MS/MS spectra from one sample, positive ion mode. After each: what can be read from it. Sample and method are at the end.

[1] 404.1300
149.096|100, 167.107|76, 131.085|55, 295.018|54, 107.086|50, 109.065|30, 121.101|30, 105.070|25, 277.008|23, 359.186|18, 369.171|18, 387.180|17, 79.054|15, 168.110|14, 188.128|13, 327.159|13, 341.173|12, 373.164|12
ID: By mass alone: 131.085 C10H11+, 121.101 C9H13+, 107.086 C8H11+, 105.070 C8H9+, 79.054 C6H7+. Candidate ion formulas, none certain: C15H22N3O10+ (score 0.17, explains 67%). Retention time: 7.1 min.

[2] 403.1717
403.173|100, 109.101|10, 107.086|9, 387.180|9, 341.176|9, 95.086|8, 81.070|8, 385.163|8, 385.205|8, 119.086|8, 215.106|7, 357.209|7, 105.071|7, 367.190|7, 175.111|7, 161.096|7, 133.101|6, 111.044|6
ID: C20H28NaO7+; most likely C20H28O7 as [M+Na]+. No structure assigned. (p = 0.87). Retention time: 7.3 min.
Fragment ions: m/z 81.070 C6H9+; m/z 95.086 C7H11+; m/z 105.071 C8H9+; m/z 107.086 C8H11+; m/z 109.101 C8H13+; m/z 111.044 C6H7O2+; m/z 119.086 C9H11+; m/z 133.101 C10H13+; m/z 161.096 C11H13O+; m/z 175.111 C12H15O+; m/z 215.106 C14H15O2+ (loss of C6H13NaO5); m/z 385.163 C20H26NaO6+ (loss of H2O); m/z 403.173 C20H28NaO7+ (precursor)

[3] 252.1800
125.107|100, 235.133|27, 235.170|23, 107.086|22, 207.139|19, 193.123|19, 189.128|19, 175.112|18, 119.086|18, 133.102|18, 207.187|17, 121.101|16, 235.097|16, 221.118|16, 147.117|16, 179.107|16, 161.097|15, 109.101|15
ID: By mass alone: 147.117 C11H15+, 133.102 C10H13+, 125.107 C7H13N2+, 121.101 C9H13+, 119.086 C9H11+, 109.101 C8H13+, 107.086 C8H11+. Retention time: 7.4 min.

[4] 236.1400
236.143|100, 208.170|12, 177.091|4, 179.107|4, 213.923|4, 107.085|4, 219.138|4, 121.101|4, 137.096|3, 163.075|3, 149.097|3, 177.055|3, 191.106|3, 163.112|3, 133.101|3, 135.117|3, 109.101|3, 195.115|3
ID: By mass alone: 149.097 C10H13O+, 135.117 C10H15+, 133.101 C10H13+, 121.101 C9H13+, 109.101 C8H13+, 107.085 C8H11+. Retention time: 7.1 min.

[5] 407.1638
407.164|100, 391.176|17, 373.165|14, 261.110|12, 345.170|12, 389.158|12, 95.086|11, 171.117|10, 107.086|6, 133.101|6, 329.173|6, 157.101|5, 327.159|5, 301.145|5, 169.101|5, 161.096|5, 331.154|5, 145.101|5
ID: By mass alone: 171.117 C13H15+, 169.101 C13H13+, 157.101 C12H13+, 145.101 C11H13+, 133.101 C10H13+, 107.086 C8H11+, 95.086 C7H11+. Retention time: 7.1 min.

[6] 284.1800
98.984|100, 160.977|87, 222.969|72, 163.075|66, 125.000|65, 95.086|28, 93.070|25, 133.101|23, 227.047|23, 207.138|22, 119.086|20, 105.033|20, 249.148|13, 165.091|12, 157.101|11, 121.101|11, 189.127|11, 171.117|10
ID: By mass alone: 133.101 C10H13+, 121.101 C9H13+, 119.086 C9H11+, 95.086 C7H11+, 93.070 C7H9+. Retention time: 7.2 min.

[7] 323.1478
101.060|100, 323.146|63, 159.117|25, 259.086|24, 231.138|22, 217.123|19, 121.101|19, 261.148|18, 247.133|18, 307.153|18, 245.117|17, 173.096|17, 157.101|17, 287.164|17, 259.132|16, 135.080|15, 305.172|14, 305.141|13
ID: Losses from the precursor: CH2O2 + H2O to 259.132. Candidate ion formulas, none certain: C17H23O6+ (score 0.83, explains 81%). If right, neutral C17H22O6, [M+H]+. Assuming C17H23O6+: fragments: 261.148 C16H21O3+, 259.132 C16H19O3+, 247.133 C15H19O3+, 245.117 C15H17O3+, 231.138 C15H19O2+, 217.123 C14H17O2+, 173.096 C12H13O+, 159.117 C12H15+, 157.101 C12H13+, 135.080 C9H11O+, 121.101 C9H13+, 101.060 C5H9O2+. Retention time: 7.0 min.

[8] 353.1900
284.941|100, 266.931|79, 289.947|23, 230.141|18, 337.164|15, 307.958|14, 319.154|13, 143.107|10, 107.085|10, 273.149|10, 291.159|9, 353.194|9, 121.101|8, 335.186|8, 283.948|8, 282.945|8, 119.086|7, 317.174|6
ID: By mass alone: 121.101 C9H13+, 119.086 C9H11+, 107.085 C8H11+. Retention time: 7.3 min.

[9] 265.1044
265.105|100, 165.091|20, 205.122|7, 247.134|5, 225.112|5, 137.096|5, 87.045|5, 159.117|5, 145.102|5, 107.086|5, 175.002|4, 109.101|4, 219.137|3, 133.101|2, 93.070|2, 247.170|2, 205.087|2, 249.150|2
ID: C12H18NaO5+; most likely C12H18O5 as [M+Na]+. No structure assigned. (p = 0.85). Retention time: 7.1 min.
Fragment ions: m/z 87.045 C4H7O2+ (loss of C8H11NaO3); m/z 93.070 C7H9+ (loss of C5H9NaO5); m/z 107.086 C8H11+ (loss of C4H7NaO5); m/z 109.101 C8H13+ (loss of C4H5NaO5); m/z 133.101 C10H13+ (loss of C2H5NaO5); m/z 137.096 C9H13O+ (loss of C3H5NaO4); m/z 145.102 C11H13+ (loss of CH5NaO5); m/z 165.091 C10H13O2+ (loss of C2H5NaO3); m/z 205.087 C12H13O3+ (loss of H5NaO2); m/z 225.112 C12H17O4+ (loss of HNaO); m/z 265.105 C12H18NaO5+ (precursor)

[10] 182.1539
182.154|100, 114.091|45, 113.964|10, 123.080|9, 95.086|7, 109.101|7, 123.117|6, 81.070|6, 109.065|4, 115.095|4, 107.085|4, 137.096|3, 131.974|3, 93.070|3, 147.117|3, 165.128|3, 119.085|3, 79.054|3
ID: C11H20NO+; most likely C11H19NO as [M+H]+. No structure assigned. (p = 0.85). Retention time: 7.2 min.
Fragment ions: m/z 79.054 C6H7+ (loss of C5H13NO); m/z 81.070 C6H9+ (loss of C5H11NO); m/z 93.070 C7H9+ (loss of C4H11NO); m/z 95.086 C7H11+ (loss of C4H9NO); m/z 107.085 C8H11+ (loss of C3H9NO); m/z 109.065 C7H9O+ (loss of C4H11N); m/z 109.101 C8H13+ (loss of C3H7NO); m/z 114.091 C6H12NO+ (loss of C5H8); m/z 119.085 C9H11+ (loss of C2H9NO); m/z 123.080 C8H11O+ (loss of C3H9N); m/z 123.117 C9H15+ (loss of C2H5NO); m/z 137.096 C9H13O+ (loss of C2H7N); m/z 147.117 C11H15+ (loss of H2O + NH3); m/z 165.128 C11H17O+ (loss of NH3); m/z 182.154 C11H20NO+ (precursor)

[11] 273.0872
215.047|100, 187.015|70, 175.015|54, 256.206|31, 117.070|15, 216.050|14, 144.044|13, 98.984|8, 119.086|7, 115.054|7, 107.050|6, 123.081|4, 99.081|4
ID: Tentative composition C12H18O5P+. (p = 0.78). Retention time: 7.4 min.
Fragment ions: m/z 98.984 H4O4P+ (loss of C12H14O); m/z 99.081 C6H11O+ (loss of C6H7O4P); m/z 107.050 C7H7O+ (loss of C5H11O4P); m/z 115.054 C9H7+ (loss of C3H11O5P); m/z 117.070 C9H9+ (loss of C3H9O5P); m/z 119.086 C9H11+ (loss of C3H7O5P); m/z 123.081 C8H11O+ (loss of C4H7O4P); m/z 175.015 C6H8O4P+ (loss of C6H10O); m/z 187.015 C7H8O4P+ (loss of C5H10O); m/z 215.047 C9H12O4P+ (loss of C3H6O)

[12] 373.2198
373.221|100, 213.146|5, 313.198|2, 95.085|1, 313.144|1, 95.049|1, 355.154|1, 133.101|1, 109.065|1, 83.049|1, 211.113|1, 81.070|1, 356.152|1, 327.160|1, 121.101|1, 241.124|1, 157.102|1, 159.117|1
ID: Losses from the precursor: C2H4O2 to 313.198. By mass alone: 159.117 C12H15+, 157.102 C12H13+, 133.101 C10H13+, 121.101 C9H13+, 95.085 C7H11+, 81.070 C6H9+. Retention time: 7.1 min.

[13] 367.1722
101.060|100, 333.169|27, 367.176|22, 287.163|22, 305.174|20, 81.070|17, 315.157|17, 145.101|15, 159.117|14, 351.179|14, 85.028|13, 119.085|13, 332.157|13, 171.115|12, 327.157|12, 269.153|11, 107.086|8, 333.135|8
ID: Tentative composition C17H28NaO7+. (p = 0.51). Retention time: 7.2 min.
Fragment ions: m/z 81.070 C6H9+; m/z 85.028 C4H5O2+; m/z 101.060 C5H9O2+; m/z 107.086 C8H11+; m/z 119.085 C9H11+; m/z 145.101 C11H13+; m/z 159.117 C12H15+; m/z 287.163 C16H24NaO3+ (loss of CH4O4); m/z 305.174 C16H26NaO4+ (loss of CH2O3); m/z 367.176 C17H28NaO7+ (precursor)

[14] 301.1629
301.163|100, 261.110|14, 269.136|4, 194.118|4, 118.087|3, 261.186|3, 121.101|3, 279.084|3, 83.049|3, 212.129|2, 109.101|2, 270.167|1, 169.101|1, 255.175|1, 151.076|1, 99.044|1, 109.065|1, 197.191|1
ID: Losses from the precursor: CH4O to 269.136. By mass alone: 169.101 C13H13+, 121.101 C9H13+, 118.087 C5H12NO2+, 109.101 C8H13+. Retention time: 7.1 min.

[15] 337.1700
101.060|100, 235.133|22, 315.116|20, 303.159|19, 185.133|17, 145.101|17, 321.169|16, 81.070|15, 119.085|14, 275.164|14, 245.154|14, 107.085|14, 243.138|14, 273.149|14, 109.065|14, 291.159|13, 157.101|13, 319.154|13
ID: By mass alone: 157.101 C12H13+, 145.101 C11H13+, 119.085 C9H11+, 109.065 C7H9O+, 107.085 C8H11+, 81.070 C6H9+. Retention time: 7.2 min.

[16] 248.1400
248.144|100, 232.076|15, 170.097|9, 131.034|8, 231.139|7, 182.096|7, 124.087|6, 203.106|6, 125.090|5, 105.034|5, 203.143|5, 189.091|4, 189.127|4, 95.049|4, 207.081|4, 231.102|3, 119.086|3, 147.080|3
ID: By mass alone: 170.097 C12H12N+, 119.086 C9H11+. Retention time: 7.6 min.

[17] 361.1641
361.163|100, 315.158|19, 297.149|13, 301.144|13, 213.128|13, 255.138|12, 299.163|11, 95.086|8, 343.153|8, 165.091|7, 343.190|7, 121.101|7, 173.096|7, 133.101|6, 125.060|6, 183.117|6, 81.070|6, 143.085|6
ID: C20H25O6+; most likely C20H24O6 as [M+H]+. No structure assigned. (p = 0.71). Retention time: 7.1 min.
Fragment ions: m/z 81.070 C6H9+; m/z 95.086 C7H11+; m/z 121.101 C9H13+; m/z 125.060 C7H9O2+; m/z 133.101 C10H13+; m/z 143.085 C11H11+; m/z 165.091 C10H13O2+ (loss of C10H12O4); m/z 173.096 C12H13O+ (loss of C8H12O5); m/z 183.117 C14H15+ (loss of C6H10O6); m/z 213.128 C15H17O+ (loss of C5H8O5); m/z 255.138 C17H19O2+ (loss of C3H6O4); m/z 297.149 C19H21O3+ (loss of CH2O2 + H2O); m/z 299.163 C19H23O3+ (loss of CH2O3); m/z 301.144 C18H21O4+ (loss of C2H4O2); m/z 315.158 C19H23O4+ (loss of CH2O2); m/z 343.153 C20H23O5+ (loss of H2O); m/z 361.163 C20H25O6+ (precursor)

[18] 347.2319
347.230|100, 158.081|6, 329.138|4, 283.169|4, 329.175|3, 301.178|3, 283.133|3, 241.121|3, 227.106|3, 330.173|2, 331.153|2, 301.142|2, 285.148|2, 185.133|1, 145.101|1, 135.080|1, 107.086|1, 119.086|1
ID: By mass alone: 145.101 C11H13+, 119.086 C9H11+, 107.086 C8H11+. Retention time: 7.0 min.

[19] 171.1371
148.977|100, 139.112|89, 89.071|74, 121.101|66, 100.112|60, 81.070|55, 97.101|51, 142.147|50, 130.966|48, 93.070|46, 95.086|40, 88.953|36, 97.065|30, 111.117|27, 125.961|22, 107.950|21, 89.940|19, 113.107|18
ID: Composition C10H19O2+; not identified further. Retention time: 7.6 min.

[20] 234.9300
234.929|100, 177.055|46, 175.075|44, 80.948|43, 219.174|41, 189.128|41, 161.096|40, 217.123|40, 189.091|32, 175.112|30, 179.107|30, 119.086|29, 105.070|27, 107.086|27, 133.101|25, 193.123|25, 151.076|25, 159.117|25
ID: Unknown. Retention time: 7.5 min.

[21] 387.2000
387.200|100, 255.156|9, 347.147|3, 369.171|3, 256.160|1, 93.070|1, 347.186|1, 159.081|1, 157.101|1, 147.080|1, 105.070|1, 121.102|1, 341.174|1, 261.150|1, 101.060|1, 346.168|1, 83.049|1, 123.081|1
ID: By mass alone: 157.101 C12H13+, 121.102 C9H13+, 105.070 C8H9+, 93.070 C7H9+. Retention time: 7.4 min.

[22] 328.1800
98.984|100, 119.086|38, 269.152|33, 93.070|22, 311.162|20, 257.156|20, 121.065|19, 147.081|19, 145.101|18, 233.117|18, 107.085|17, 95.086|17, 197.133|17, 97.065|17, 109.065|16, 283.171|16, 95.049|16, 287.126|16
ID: By mass alone: 145.101 C11H13+, 119.086 C9H11+, 107.085 C8H11+, 95.086 C7H11+, 93.070 C7H9+. Retention time: 7.2 min.

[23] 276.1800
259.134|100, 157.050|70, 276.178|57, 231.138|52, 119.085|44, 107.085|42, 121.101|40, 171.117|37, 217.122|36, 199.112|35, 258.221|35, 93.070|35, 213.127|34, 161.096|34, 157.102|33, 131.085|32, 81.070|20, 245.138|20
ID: Losses from the precursor: CH5N to 245.138. By mass alone: 171.117 C13H15+, 157.102 C12H13+, 121.101 C9H13+, 93.070 C7H9+, 81.070 C6H9+. Retention time: 7.2 min.

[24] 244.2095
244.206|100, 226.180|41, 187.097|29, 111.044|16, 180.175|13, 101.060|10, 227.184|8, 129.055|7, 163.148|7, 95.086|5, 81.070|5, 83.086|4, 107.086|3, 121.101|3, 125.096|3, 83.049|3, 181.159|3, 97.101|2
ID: By mass alone: 97.101 C7H13+, 83.086 C6H11+. Retention time: 7.3 min.

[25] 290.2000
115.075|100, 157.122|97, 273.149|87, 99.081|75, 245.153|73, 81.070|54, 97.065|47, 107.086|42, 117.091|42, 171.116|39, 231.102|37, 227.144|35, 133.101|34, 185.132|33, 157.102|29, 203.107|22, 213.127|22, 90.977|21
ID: By mass alone: 81.070 C6H9+. Retention time: 7.2 min.

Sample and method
Source given for the study: environmental samples
Mass spectrometer: Q Exactive
Preparation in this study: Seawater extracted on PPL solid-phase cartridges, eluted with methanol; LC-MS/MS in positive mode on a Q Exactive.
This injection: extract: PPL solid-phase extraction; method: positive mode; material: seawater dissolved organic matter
Study: Marine DOM Hawaii K-Bay Survey
Tags: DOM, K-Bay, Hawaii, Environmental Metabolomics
